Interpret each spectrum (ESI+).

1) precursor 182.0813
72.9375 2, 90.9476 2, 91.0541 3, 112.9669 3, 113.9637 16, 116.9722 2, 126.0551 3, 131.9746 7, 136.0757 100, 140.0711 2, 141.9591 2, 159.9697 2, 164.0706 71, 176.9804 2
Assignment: Ion C9H12NO3+, likely [M+H]+ of C9H11NO3; structure open. Elutes at 2.6 min.
Annotated peaks: 164.0706 = C9H10NO2+ (H2O lost); 136.0757 = C8H10NO+ (CH2O2 lost)

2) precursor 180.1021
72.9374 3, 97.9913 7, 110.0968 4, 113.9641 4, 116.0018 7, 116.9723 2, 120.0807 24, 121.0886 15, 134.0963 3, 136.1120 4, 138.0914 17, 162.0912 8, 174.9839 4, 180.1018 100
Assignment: Ion C10H14NO2+, likely [M+H]+ of C10H13NO2; structure open. Class: Pyridines and derivatives. This scan alone may not settle the call. Elutes at 2.0 min.
Annotated peaks: 180.1018 = precursor; 162.0912 = C10H12NO+ (H2O lost); 138.0914 = C8H12NO+ (C2H2O lost); 136.1120 = C9H14N+ (CO2 lost); 134.0963 = C9H12N+ (CH2O2 lost); 120.0807 = C8H10N+ (C2H4O2 lost); 110.0968 = C7H12N+ (C3H2O2 lost)

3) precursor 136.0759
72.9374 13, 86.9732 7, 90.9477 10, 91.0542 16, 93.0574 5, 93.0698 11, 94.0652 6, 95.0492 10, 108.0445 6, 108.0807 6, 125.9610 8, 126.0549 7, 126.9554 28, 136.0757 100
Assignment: The ion is C8H10NO+. This scan alone may not settle the call. Elutes at 1.9 min.

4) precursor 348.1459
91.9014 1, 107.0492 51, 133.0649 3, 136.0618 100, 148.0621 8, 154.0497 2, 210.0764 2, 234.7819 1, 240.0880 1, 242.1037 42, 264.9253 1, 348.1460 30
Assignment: Ion C19H18N5O2+, likely [M+H]+ of C19H17N5O2; structure open. Elutes at 2.4 min.
Annotated peaks: 348.1460 = precursor; 242.1037 = C12H12N5O+ (C7H6O lost); 148.0621 = C6H6N5+; 136.0618 = C5H6N5+; 107.0492 = C7H7O+

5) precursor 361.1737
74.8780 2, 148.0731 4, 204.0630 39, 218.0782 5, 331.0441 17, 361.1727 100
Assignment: Best ion formula, uncertain: C17H26N2NaO5+. Elutes at 2.5 min.
Annotated peaks: 361.1727 = precursor; 218.0782 = C10H13NNaO3+ (C7H13NO2 lost); 204.0630 = C9H11NNaO3+ (C8H15NO2 lost); 148.0731 = C7H11NNaO+

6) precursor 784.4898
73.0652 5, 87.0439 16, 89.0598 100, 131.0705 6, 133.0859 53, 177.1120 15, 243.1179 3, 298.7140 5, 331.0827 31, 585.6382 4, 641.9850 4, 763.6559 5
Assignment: Likely HO-PEG17-OH, OCCOCCOCCOCCOCCOCCOCCOCCOCCOCCOCCOCCOCCOCCOCCOCCOCCO (C34H70O18, [M+NH4]+). Elutes at 2.1 min.
Annotated peaks: 177.1120 = C8H17O4+ (piece *CCOCCOCCOCCO); 133.0859 = C6H13O3+ (piece *CCOCCOCCO); 131.0705 = C6H11O3+; 89.0598 = C4H9O2+ (piece *CCOCCO); 87.0439 = C4H7O2+; 73.0652 = C4H9O+
Possible structures for C34H70O18 [M+NH4]+ (probability): HO-PEG17-OH, OCCOCCOCCOCCOCCOCCOCCOCCOCCOCCOCCOCCOCCOCCOCCOCCOCCO, p=0.85; none of these, p=0.15

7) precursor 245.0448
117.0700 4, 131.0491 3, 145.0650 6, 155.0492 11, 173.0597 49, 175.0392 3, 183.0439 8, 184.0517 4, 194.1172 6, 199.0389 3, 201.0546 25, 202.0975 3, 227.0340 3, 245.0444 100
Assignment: [M+H]+ of C13H8O5; a weak lead is Urolithin C, O=c1oc2cc(O)ccc2c2cc(O)c(O)cc12 or something close to it. Elutes at 2.5 min.
Annotated peaks: 245.0444 = precursor; 227.0340 = C13H7O4+ (H2O lost); 201.0546 = C12H9O3+ (CO2 lost); 199.0389 = C12H7O3+ (CH2O2 lost); 183.0439 = C12H7O2+ (CH2O3 lost); 175.0392 = C10H7O3+ (C3H2O2 lost); 173.0597 = C11H9O2+ (C2O3 lost); 155.0492 = C11H7O+ (C2H2O4 lost); 145.0650 = C10H9O+ (C3O4 lost); 131.0491 = C9H7O+ (C4H2O4 lost)
Possible structures for C13H8O5 [M+H]+ (probability): Urolithin C, O=c1oc2cc(O)ccc2c2cc(O)c(O)cc12, p=0.13; urolithin M7, O=c1oc2cc(O)ccc2c2c(O)cc(O)cc12, p=0.13; 1,3,8-trihydroxybenzo[c]chromen-6-one, O=c1oc2cc(O)cc(O)c2c2ccc(O)cc12, p=0.13; none of these, p=0.61

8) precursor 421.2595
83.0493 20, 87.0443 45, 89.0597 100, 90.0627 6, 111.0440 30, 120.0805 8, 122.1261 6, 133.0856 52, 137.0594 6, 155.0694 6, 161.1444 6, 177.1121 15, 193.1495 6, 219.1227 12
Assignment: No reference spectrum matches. Tentative formulas, best first: C24H37O6+ 0.63. Top candidate: [M+H]+ of C24H36O6. Assuming C24H37O6+: fragment formulas: 219.1227 C10H19O5+, 155.0694 C8H11O3+, 137.0594 C8H9O2+, 111.0440 C6H7O2+, 87.0443 C4H7O2+, 83.0493 C5H7O+. Elutes at 2.2 min.

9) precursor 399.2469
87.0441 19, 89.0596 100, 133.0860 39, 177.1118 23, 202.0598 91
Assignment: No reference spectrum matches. No formula scored well. Low-mass fragments fit 133.0860 C6H13O3+, 89.0596 C4H9O2+, 87.0441 C4H7O2+. Often a marker: 133.0860 (polyethylene glycol unit), 89.0596 (polyethylene glycol unit); isomers are possible. Elutes at 1.8 min.

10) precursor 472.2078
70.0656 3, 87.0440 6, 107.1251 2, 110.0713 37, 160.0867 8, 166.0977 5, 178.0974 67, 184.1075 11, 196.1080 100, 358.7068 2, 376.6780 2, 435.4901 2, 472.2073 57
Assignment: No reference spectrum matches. Tentative formulas, best first: C24H30N3O7+ 0.38. Low-mass fragments fit 160.0867 C9H10N3+, 110.0713 C5H8N3+, 87.0440 C4H7O2+. Often a marker: 110.0713 (histidine immonium); isomers are possible. Elutes at 2.2 min.

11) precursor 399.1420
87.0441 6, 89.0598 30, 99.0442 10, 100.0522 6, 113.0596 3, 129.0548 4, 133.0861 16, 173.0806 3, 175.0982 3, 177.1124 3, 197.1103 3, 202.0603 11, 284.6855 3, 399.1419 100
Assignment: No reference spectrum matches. No formula scored well. Low-mass fragments fit 133.0861 C6H13O3+, 129.0548 C6H9O3+, 113.0596 C6H9O2+, 99.0442 C5H7O2+, 89.0598 C4H9O2+, 87.0441 C4H7O2+. Often a marker: 133.0861 (polyethylene glycol unit), 89.0598 (polyethylene glycol unit); isomers are possible. Elutes at 1.8 min.

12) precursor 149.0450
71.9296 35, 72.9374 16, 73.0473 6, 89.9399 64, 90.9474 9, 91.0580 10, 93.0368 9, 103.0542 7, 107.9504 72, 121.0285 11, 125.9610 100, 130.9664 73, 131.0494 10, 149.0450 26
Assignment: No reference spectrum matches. No formula scored well. Elutes at 2.0 min.

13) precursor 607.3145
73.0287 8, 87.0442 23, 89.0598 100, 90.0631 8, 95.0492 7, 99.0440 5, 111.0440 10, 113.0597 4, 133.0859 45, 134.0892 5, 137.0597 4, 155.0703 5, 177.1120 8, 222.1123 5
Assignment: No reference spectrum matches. No formula scored well. Low-mass fragments fit 133.0859 C6H13O3+, 111.0440 C6H7O2+, 95.0492 C6H7O+, 89.0598 C4H9O2+, 87.0442 C4H7O2+, 73.0287 C3H5O2+. Often a marker: 133.0859 (polyethylene glycol unit), 89.0598 (polyethylene glycol unit); isomers are possible. Elutes at 2.3 min.

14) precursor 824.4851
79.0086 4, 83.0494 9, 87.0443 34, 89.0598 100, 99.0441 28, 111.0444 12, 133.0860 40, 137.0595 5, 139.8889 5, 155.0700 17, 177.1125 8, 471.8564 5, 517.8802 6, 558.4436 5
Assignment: Best ion formula, uncertain: C36H74NO19+. Elutes at 2.1 min.
Annotated peaks: 177.1125 = C8H17O4+; 155.0700 = C8H11O3+; 137.0595 = C8H9O2+; 133.0860 = C6H13O3+; 111.0444 = C6H7O2+; 99.0441 = C5H7O2+; 89.0598 = C4H9O2+; 87.0443 = C4H7O2+; 83.0494 = C5H7O+
Possible structures for C36H70O19 [M+NH4]+ (probability): OCCOCCOCCOCCOCCOCCOCCOCCOC1COC2C(OCCOCCOCCOCCOCCOCCOCCO)COC12 (in silico), p=0.09; OCCOCCOCCOCCOCCOCCOCCOCCOCCOC1COC2C(OCCOCCOCCOCCOCCOCCO)COC12 (in silico), p=0.03; none of these, p=0.88

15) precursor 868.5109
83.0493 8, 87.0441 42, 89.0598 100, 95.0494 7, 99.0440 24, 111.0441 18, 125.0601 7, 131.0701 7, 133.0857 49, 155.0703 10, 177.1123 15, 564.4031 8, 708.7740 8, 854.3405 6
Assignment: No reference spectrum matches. No formula scored well. Low-mass fragments fit 155.0703 C8H11O3+, 133.0857 C6H13O3+, 131.0701 C6H11O3+, 125.0601 C7H9O2+, 111.0441 C6H7O2+, 99.0440 C5H7O2+, 95.0494 C6H7O+, 89.0598 C4H9O2+, 87.0441 C4H7O2+, 83.0493 C5H7O+. Often a marker: 133.0857 (polyethylene glycol unit), 89.0598 (polyethylene glycol unit); isomers are possible. Elutes at 2.2 min.

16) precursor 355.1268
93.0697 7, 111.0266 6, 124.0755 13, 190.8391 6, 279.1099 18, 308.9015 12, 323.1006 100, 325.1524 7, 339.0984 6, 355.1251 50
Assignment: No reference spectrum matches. Tentative formulas, best first: C17H20N2NaO5+ 0.17. Losses from the precursor: CH4O to 323.1006. Low-mass fragments fit 124.0755 C7H10NO+, 93.0697 C7H9+. Elutes at 2.6 min.

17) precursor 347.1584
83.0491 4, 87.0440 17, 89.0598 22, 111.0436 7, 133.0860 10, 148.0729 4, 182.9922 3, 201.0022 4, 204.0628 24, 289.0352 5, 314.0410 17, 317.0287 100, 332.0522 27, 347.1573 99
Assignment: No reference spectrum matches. No formula scored well. Low-mass fragments fit 133.0860 C6H13O3+, 111.0436 C6H7O2+, 89.0598 C4H9O2+, 87.0440 C4H7O2+. Often a marker: 89.0598 (polyethylene glycol unit); isomers are possible. Elutes at 1.9 min.

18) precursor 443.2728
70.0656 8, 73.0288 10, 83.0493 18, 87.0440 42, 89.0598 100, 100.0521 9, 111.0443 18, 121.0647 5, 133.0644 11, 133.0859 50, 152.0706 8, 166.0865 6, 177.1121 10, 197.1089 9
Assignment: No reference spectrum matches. No formula scored well. Low-mass fragments fit 166.0865 C9H12NO2+, 152.0706 C8H10NO2+, 133.0859 C6H13O3+, 133.0644 C9H9O+, 121.0647 C8H9O+, 111.0443 C6H7O2+, 89.0598 C4H9O2+, 87.0440 C4H7O2+, 83.0493 C5H7O+, 73.0288 C3H5O2+, 70.0656 C4H8N+. Often a marker: 133.0859 (polyethylene glycol unit), 89.0598 (polyethylene glycol unit); isomers are possible. Elutes at 2.3 min.

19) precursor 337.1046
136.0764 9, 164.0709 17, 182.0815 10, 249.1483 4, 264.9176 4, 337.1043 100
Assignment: The ion is C18H18NaO5+. Another ion of the same compound would help confirm this. Elutes at 2.3 min.

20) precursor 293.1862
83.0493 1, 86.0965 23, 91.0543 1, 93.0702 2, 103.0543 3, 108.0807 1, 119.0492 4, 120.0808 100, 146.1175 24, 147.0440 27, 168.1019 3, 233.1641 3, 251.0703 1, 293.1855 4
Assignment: [M+H]+ of C16H24N2O3; a weak lead is COC(=O)C(CC(C)C)NC(=O)C(N)Cc1ccccc1 or something close to it. Class: Carboxylic acids and derivatives. Elutes at 2.3 min.
Annotated peaks: 293.1855 = precursor; 147.0440 = C9H7O2+ (C7H18N2O lost); 146.1175 = C7H16NO2+ (C9H9NO lost); 120.0808 = C8H10N+ (C8H15NO3 lost); 86.0965 = C5H12N+
Possible structures for C16H24N2O3 [M+H]+ (probability): COC(=O)C(CC(C)C)NC(=O)C(N)Cc1ccccc1, p=0.28; COC(=O)C(Cc1ccccc1)NC(=O)C(N)CC(C)C, p=0.07; CCC(C)C(NC(=O)C(N)Cc1ccccc1)C(=O)OC (in silico), p=0.03; none of these, p=0.62

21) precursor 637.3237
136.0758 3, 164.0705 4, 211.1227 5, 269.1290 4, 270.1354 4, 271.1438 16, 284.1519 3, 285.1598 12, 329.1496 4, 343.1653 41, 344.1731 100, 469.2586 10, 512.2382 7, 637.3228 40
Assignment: Ion C34H45N4O8+, likely [2M+H]+ of C17H22N2O4; structure open. Another ion of the same compound would help confirm this. Elutes at 2.6 min.
Annotated peaks: 637.3228 = precursor; 512.2382 = C27H34N3O7+ (C7H11NO lost); 344.1731 = C19H24N2O4+•; 343.1653 = C19H23N2O4+; 329.1496 = C18H21N2O4+; 285.1598 = C17H21N2O2+; 271.1438 = C16H19N2O2+; 211.1227 = C14H15N2+; 164.0705 = C9H10NO2+

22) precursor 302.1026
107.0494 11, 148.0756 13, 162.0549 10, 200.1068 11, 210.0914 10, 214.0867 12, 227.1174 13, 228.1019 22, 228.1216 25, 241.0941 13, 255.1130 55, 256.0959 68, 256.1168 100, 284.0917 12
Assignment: Best ion formula, uncertain: C16H16NO5+. Elutes at 2.6 min.

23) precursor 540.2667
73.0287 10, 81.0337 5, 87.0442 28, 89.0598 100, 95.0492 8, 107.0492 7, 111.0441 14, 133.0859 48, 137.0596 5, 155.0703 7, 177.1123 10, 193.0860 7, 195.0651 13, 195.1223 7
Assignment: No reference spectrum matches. Tentative formulas, best first: C23H42NO13+ 0.45. Low-mass fragments fit 155.0703 C8H11O3+, 133.0859 C6H13O3+, 111.0441 C6H7O2+, 107.0492 C7H7O+, 95.0492 C6H7O+, 89.0598 C4H9O2+, 87.0442 C4H7O2+, 81.0337 C5H5O+, 73.0287 C3H5O2+. Often a marker: 133.0859 (polyethylene glycol unit), 89.0598 (polyethylene glycol unit); isomers are possible. Elutes at 2.1 min.

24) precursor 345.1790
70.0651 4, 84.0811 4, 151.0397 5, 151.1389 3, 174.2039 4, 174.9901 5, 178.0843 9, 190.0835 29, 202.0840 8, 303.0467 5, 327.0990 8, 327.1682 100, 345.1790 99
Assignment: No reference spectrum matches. Tentative formulas, best first: C17H26N2NaO4+ 0.14. Losses from the precursor: H2O to 327.1682. Elutes at 2.4 min.

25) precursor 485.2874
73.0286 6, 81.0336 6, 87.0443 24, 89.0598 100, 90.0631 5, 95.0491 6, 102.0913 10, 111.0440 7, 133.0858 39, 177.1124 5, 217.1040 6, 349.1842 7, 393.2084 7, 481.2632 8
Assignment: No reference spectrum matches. No formula scored well. Low-mass fragments fit 133.0858 C6H13O3+, 111.0440 C6H7O2+, 102.0913 C5H12NO+, 95.0491 C6H7O+, 89.0598 C4H9O2+, 87.0443 C4H7O2+, 81.0336 C5H5O+, 73.0286 C3H5O2+. Often a marker: 133.0858 (polyethylene glycol unit), 89.0598 (polyethylene glycol unit); isomers are possible. Elutes at 2.6 min.

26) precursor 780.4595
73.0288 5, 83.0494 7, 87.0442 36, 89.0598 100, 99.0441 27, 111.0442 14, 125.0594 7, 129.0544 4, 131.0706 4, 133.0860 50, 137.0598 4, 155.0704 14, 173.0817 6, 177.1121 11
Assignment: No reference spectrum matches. No formula scored well. Low-mass fragments fit 155.0704 C8H11O3+, 133.0860 C6H13O3+, 125.0594 C7H9O2+, 111.0442 C6H7O2+, 99.0441 C5H7O2+, 89.0598 C4H9O2+, 87.0442 C4H7O2+, 83.0494 C5H7O+. Often a marker: 133.0860 (polyethylene glycol unit), 89.0598 (polyethylene glycol unit); isomers are possible. Elutes at 2.0 min.

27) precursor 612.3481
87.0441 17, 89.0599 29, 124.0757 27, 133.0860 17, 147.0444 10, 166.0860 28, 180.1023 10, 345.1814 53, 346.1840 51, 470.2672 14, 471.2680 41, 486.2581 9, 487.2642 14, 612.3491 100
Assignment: Ion C33H47N4O7+, likely [M+H]+ of C33H46N4O7; structure open. Class: Tetrapyrroles and derivatives. The selected precursor is its M+1 isotope peak. Elutes at 2.5 min.

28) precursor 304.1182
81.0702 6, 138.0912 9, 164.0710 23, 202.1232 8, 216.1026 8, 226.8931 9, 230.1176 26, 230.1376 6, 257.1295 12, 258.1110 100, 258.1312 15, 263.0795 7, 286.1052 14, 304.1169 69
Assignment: The ion is C16H18NO5+. Elutes at 2.3 min.

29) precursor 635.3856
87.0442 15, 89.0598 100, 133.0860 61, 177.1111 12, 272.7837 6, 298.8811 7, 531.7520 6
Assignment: Likely HO-PEG14-OH, OCCOCCOCCOCCOCCOCCOCCOCCOCCOCCOCCOCCOCCOCCO (C28H58O15, [M+H]+). Elutes at 1.8 min.
Annotated peaks: 133.0860 = C6H13O3+ (piece *CCOCCOCCO); 89.0598 = C4H9O2+ (piece *CCOCCO); 87.0442 = C4H7O2+
Possible structures for C28H58O15 [M+H]+ (probability): HO-PEG14-OH, OCCOCCOCCOCCOCCOCCOCCOCCOCCOCCOCCOCCOCCOCCO, p=0.82; none of these, p=0.18

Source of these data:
Listed for the study as a whole: Homo sapiens, Solanum lycopersicum
Mass spectrometer: Q Exactive
Sample: extract: 70/30 methanol/water, SPE; group: mixture percent fecal 1_fecal 2_tomato_serum: 50_50_0_0; method: C18-polar chromatography, positive mode, Q Exactive; material: mixture of extracts
Study: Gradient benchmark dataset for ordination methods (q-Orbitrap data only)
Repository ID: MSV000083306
